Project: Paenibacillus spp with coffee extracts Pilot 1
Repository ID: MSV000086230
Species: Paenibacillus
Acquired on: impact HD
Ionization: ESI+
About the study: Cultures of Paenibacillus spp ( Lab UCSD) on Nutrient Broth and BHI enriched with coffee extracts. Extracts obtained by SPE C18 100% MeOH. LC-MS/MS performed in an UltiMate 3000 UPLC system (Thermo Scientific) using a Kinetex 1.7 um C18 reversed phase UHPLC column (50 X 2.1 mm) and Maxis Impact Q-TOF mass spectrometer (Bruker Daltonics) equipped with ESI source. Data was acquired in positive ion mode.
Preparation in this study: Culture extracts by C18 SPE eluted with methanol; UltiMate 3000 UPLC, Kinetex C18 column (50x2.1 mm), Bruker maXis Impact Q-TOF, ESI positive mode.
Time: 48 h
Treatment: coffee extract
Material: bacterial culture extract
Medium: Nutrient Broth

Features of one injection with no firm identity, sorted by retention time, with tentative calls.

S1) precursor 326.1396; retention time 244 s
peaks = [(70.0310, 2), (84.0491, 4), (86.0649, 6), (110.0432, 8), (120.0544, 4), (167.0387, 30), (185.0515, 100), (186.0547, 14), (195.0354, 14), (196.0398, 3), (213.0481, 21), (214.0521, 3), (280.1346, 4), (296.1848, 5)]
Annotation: Ion formula probably C19H20NO4+. This scan alone may not settle the call. Some main peaks are unassigned, so the spectrum may be mixed.

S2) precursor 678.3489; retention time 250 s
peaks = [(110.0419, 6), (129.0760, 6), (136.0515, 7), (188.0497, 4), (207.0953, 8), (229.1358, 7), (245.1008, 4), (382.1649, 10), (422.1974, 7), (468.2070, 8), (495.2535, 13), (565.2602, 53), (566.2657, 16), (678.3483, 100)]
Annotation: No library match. Formula: undetermined.

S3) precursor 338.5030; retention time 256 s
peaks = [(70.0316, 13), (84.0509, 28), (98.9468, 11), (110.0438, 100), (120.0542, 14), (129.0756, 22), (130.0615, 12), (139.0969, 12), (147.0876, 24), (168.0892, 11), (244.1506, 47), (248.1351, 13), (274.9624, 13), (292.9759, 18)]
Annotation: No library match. Formula: undetermined.

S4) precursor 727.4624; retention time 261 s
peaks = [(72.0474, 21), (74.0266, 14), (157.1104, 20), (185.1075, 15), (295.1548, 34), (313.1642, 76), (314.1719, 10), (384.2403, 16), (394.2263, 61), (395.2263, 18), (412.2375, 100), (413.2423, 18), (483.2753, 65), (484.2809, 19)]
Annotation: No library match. Formula: undetermined.

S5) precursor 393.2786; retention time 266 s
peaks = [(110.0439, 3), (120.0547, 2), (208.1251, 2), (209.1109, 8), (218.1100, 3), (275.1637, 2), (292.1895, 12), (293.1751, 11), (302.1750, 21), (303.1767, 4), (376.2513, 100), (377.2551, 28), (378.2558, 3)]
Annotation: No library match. Tentative formulas, best first: C19H41N2O4S+ (42% of fragment height). Under C19H41N2O4S+: assigned ions: 376.2513 C19H38NO4S+, 209.1109 C11H17N2S+. Neutral losses: NH3 to 376.2513.

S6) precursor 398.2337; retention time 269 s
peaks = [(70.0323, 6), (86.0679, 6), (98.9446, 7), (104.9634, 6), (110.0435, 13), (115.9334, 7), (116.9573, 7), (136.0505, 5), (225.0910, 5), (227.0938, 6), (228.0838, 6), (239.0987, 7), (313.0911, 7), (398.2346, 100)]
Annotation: Ion formula probably C24H32NO4+. This scan alone may not settle the call.

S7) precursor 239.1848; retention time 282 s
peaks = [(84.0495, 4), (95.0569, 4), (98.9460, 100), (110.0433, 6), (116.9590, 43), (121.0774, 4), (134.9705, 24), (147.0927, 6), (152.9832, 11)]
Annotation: Reads as inorganic or metal-containing ion. Confidence 0.80.

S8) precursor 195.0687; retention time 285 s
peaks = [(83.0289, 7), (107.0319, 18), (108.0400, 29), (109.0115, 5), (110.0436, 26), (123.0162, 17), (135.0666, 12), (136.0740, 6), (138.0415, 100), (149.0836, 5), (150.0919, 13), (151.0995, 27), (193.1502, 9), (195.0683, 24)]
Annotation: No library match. Formula: undetermined. Low-mass fragments fit 135.0666 C6H7N4+.
